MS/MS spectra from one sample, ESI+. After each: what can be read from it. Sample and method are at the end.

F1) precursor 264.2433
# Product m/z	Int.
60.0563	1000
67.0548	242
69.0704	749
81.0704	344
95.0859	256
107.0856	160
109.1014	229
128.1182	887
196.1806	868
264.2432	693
Fragments with one fitting formula: 128.1182 C6H14N3+, 109.1014 C8H13+, 107.0856 C8H11+, 95.0859 C7H11+, 81.0704 C6H9+, 69.0704 C5H9+, 67.0548 C5H7+. RT = 383 s

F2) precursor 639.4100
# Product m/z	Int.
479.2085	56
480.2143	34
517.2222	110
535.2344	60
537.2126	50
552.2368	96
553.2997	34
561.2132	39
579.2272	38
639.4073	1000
Not annotated. RT = 387 s

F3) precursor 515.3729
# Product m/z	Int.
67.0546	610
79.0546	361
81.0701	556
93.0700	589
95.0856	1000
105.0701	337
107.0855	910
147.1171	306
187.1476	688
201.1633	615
Fragments with one fitting formula: 147.1171 C11H15+, 107.0855 C8H11+, 105.0701 C8H9+, 95.0856 C7H11+, 93.0700 C7H9+, 81.0701 C6H9+, 79.0546 C6H7+, 67.0546 C5H7+. RT = 390 s

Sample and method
Sample origin: Euphorbiaceae
Mass spectrometer: Q-Exactive Plus
Preparation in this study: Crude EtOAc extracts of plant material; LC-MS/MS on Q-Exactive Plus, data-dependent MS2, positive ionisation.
Material: plant crude extract
Method: Q-Exactive Plus, ddMS2, positive mode
Setting: New Caledonia
Extract: ethyl acetate
Title: New Caledonian Euphorbiaceae part2
